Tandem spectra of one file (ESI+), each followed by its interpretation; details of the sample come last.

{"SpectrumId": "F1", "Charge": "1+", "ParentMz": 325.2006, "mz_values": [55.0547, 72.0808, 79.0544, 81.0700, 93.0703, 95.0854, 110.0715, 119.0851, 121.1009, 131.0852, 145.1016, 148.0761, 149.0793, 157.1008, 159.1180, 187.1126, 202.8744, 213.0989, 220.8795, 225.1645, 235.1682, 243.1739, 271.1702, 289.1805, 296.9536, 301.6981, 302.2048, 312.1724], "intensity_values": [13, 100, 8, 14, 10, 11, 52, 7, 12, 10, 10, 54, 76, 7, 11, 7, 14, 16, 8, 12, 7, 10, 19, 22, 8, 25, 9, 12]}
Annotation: Tentative composition C18H29O5+. This scan alone may not settle the call. Much of the strong signal is not assigned to this ion. The spectrum may be mixed. Elutes at 8.7 min. CE 32.

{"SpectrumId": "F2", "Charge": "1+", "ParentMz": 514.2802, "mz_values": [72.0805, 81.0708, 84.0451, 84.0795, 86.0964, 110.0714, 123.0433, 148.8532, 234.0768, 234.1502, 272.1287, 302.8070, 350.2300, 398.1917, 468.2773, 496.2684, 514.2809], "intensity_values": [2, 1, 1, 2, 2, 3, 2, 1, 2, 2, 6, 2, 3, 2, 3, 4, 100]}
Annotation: Composition C29H40NO7+; not identified further. This scan alone may not settle the call. Elutes at 8.6 min. CE 32.
Peak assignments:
- 514.2809: C29H40NO7+ (precursor)
- 496.2684: C29H38NO6+ loss of H2O
- 272.1287: C16H18NO3+
- 234.0768: C12H12NO4+
- 123.0433: C7H7O2+
- 86.0964: C5H12N+
- 84.0451: C4H6NO+
- 81.0708: C6H9+
- 72.0805: C4H10N+

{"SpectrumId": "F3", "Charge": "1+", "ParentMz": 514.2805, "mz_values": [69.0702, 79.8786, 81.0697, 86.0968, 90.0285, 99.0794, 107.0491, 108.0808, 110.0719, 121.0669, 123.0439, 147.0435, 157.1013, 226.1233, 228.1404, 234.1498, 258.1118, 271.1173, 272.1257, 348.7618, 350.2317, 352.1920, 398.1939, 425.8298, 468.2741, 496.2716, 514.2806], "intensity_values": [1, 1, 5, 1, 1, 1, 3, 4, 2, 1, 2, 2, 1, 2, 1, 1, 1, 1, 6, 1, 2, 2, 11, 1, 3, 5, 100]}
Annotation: Tentative composition C29H40NO7+. Elutes at 8.7 min. CE 32.
Peak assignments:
- 514.2806: C29H40NO7+ (precursor)
- 496.2716: C29H38NO6+ loss of H2O
- 468.2741: C28H38NO5+ loss of CH2O2
- 352.1920: C22H26NO3+ loss of C7H14O4
- 350.2317: C20H32NO4+ loss of C9H8O3
- 272.1257: C13H20O6+•
- 271.1173: C13H19O6+
- 258.1118: C15H16NO3+
- 234.1498: C14H20NO2+
- 226.1233: C15H16NO+
- 157.1013: C12H13+
- 147.0435: C9H7O2+
- 123.0439: C7H7O2+
- 108.0808: C7H10N+
- 107.0491: C7H7O+
- 86.0968: C5H12N+
- 81.0697: C6H9+
- 69.0702: C5H9+

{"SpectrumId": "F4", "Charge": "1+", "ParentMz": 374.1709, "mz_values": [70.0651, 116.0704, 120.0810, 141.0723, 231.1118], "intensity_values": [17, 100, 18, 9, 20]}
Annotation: Tentatively O=C1CCC(C(=O)NC(Cc2ccccc2)C(=O)N2CCCC2C(=O)O)N1 or a related isomer (C19H23N3O5, [M+H]+). Elutes at 8.6 min. CE 32.
Peak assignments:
- 120.0810: C8H10N+
- 116.0704: C5H10NO2+
- 70.0651: C4H8N+
Structure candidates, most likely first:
- O=C1CCC(C(=O)NC(Cc2ccccc2)C(=O)N2CCCC2C(=O)O)N1 as [M+H]+: 0.61
- Glu-Phe-Pro, NC(CCC(=O)O)C(=O)NC(Cc1ccccc1)C(=O)N1CCCC1C(=O)O as [M+H-H2O]+: 0.08
- other: 0.31

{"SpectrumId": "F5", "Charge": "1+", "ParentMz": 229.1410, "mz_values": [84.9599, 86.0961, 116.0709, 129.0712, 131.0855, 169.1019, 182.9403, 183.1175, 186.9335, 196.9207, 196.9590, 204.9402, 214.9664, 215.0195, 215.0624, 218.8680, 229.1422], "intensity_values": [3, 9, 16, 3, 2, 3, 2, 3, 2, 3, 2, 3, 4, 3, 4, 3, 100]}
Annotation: Likely inorganic or metal-containing ion. This scan alone may not settle the call. The spectrum may be mixed. Elutes at 8.6 min. CE 32.

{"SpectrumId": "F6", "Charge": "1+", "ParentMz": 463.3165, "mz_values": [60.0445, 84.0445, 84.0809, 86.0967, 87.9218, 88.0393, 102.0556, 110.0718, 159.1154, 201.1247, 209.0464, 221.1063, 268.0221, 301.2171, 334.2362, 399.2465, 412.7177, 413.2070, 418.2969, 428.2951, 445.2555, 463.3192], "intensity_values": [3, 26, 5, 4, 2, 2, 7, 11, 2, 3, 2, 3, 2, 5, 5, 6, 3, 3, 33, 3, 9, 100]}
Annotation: Tentative composition C26H43N2O5+. This scan alone may not settle the call. Elutes at 8.6 min. CE 32.
Peak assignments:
- 463.3192: C26H43N2O5+ (precursor)
- 418.2969: C25H40NO4+ loss of CH3NO
- 301.2171: C20H29O2+ loss of C6H14N2O3
- 102.0556: C4H8NO2+
- 88.0393: C3H6NO2+
- 86.0967: C5H12N+
- 84.0809: C5H10N+
- 84.0445: C4H6NO+
- 60.0445: C2H6NO+

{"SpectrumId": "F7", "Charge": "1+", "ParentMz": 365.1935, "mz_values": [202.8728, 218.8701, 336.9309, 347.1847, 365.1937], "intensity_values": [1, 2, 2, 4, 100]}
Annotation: Tentative composition C18H30NaO6+. This scan alone may not settle the call. Elutes at 8.7 min. CE 32.

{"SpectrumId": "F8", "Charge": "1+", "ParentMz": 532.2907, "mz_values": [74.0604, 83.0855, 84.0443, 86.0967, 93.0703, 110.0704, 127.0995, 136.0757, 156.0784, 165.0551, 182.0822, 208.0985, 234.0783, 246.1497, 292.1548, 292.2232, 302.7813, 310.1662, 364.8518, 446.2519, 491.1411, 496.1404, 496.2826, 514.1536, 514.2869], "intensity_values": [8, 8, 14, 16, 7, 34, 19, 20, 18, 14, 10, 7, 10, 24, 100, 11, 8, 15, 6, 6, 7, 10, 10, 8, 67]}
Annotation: By mass alone: 136.0757 C8H10NO+, 93.0703 C7H9+, 86.0967 C5H12N+, 84.0443 C4H6NO+, 83.0855 C6H11+, 74.0604 C3H8NO+. Possible markers: 136.0757 (tyrosine immonium), 86.0967 (leucine or isoleucine immonium). Elutes at 8.6 min. CE 32.

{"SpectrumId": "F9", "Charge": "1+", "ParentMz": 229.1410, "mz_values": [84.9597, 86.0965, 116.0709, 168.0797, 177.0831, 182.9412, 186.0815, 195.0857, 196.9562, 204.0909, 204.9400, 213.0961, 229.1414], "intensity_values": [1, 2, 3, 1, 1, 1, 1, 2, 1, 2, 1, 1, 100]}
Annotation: Likely inorganic or metal-containing ion. This scan alone may not settle the call. Elutes at 8.6 min. CE 32.

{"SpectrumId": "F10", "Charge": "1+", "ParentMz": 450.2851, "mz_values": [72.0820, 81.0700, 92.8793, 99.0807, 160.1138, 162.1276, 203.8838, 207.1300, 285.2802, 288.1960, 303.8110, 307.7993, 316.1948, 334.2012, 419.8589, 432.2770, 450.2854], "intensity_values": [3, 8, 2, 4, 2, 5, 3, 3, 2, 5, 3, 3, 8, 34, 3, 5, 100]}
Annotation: Tentative composition C25H40NO6+. Elutes at 8.6 min. CE 32.
Peak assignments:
- 450.2854: C25H40NO6+ (precursor)
- 334.2012: C19H28NO4+ loss of C6H12O2
- 288.1960: C18H26NO2+ loss of C7H14O4
- 162.1276: C11H16N+
- 99.0807: C6H11O+
- 81.0700: C6H9+

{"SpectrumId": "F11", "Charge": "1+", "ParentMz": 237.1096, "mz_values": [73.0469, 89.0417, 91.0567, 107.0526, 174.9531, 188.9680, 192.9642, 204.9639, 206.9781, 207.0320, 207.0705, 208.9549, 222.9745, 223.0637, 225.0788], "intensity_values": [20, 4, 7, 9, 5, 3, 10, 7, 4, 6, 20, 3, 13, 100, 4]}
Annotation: Likely siloxane background ion. The spectrum may be mixed. Elutes at 8.6 min. CE 32.

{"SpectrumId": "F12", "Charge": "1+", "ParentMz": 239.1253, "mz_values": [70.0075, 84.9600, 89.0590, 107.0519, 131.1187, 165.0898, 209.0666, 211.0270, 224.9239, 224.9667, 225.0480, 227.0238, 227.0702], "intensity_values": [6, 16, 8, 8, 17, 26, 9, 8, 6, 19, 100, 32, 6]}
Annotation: Likely siloxane background ion. The spectrum may be mixed. Elutes at 8.6 min. CE 32.

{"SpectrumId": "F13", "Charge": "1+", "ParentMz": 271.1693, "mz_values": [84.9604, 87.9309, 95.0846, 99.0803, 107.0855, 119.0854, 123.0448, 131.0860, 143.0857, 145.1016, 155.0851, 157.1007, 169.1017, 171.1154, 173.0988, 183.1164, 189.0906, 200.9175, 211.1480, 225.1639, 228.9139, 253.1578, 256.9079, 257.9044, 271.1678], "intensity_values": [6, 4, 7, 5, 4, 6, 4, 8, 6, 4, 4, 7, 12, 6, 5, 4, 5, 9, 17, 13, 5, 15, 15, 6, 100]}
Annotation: Losses from the precursor: H2O to 253.1578, CH2O2 to 225.1639, C2H4O2 to 211.1480. By mass alone: 169.1017 C13H13+, 155.0851 C12H11+, 145.1016 C11H13+, 143.0857 C11H11+, 131.0860 C10H11+, 119.0854 C9H11+, 107.0855 C8H11+, 99.0803 C6H11O+. Elutes at 8.7 min. CE 32.

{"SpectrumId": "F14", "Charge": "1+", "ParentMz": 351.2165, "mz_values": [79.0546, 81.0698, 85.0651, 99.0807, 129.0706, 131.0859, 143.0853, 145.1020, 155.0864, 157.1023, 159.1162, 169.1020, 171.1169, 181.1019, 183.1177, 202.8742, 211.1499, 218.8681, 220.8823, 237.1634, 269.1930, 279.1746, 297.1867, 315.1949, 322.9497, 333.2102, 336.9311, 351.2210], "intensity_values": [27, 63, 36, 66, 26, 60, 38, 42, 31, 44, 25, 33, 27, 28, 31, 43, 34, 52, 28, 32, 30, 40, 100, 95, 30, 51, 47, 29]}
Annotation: Composition C20H31O5+; not identified further. Elutes at 8.6 min. CE 32.
Peak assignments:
- 351.2210: C20H31O5+ (precursor)
- 315.1949: C20H27O3+ loss of 2 H2O
- 279.1746: C20H23O+ loss of H8O4
- 237.1634: C18H21+ loss of C2H10O5
- 183.1177: C14H15+ loss of C6H16O5
- 181.1019: C14H13+ loss of C6H18O5
- 171.1169: C13H15+ loss of C7H16O5
- 169.1020: C13H13+ loss of C7H18O5
- 159.1162: C12H15+ loss of C8H16O5
- 155.0864: C12H11+ loss of C8H20O5
- 145.1020: C11H13+
- 143.0853: C11H11+
- 131.0859: C10H11+
- 129.0706: C10H9+
- 99.0807: C6H11O+
- 85.0651: C5H9O+
- 81.0698: C6H9+
- 79.0546: C6H7+

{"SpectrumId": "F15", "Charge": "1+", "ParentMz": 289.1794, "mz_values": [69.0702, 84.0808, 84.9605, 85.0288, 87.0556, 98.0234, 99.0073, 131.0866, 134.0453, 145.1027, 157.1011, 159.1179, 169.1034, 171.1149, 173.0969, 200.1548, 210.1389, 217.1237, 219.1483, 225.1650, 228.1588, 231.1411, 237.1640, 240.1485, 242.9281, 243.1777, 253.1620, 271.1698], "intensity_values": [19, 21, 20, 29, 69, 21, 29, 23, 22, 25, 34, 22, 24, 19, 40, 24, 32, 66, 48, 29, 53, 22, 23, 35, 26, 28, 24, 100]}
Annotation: Losses from the precursor: H2O to 271.1698. By mass alone: 157.1011 C12H13+, 99.0073 C4H3O3+, 87.0556 C3H7N2O+, 85.0288 C4H5O2+, 84.0808 C5H10N+, 69.0702 C5H9+. Possible markers: 84.0808 (lysine or pipecolate immonium). The spectrum may be mixed. Elutes at 8.7 min. CE 32.

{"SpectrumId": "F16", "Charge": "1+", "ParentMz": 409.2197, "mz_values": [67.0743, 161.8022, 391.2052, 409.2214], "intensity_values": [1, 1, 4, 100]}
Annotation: Tentative composition C20H34NaO7+. This scan alone may not settle the call. Elutes at 8.7 min. CE 32.

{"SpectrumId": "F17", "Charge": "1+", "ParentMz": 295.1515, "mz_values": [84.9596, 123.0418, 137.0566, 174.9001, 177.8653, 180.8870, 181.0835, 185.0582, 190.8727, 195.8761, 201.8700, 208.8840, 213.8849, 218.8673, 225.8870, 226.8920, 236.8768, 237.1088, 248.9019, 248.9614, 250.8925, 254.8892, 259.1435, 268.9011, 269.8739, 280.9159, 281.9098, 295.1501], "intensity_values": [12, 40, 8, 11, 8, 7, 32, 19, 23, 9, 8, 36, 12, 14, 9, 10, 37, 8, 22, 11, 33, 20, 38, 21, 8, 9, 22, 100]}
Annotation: Likely inorganic or metal-containing ion. This scan alone may not settle the call. The spectrum may be mixed. Elutes at 8.6 min. CE 32.

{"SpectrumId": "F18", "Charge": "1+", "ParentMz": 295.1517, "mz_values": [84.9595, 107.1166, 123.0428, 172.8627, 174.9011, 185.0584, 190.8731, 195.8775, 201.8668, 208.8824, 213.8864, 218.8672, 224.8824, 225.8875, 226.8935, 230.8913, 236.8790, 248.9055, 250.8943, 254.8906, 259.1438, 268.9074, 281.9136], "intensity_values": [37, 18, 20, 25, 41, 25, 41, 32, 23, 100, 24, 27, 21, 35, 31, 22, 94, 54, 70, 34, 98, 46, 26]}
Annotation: Likely inorganic or metal-containing ion. This scan alone may not settle the call. The spectrum may be mixed. Elutes at 8.6 min. CE 32.

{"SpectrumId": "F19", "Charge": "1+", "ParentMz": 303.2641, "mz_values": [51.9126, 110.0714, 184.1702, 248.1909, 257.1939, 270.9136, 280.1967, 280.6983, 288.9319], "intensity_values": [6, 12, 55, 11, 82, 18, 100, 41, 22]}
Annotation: Tentative composition C16H35N2O3+. This scan alone may not settle the call. Much of the strong signal is not assigned to this ion. The spectrum may be mixed. Elutes at 8.6 min. CE 32.

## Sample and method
Mass spectrometer: Thermo Q Exactive HF-X Orbitrap
Sample: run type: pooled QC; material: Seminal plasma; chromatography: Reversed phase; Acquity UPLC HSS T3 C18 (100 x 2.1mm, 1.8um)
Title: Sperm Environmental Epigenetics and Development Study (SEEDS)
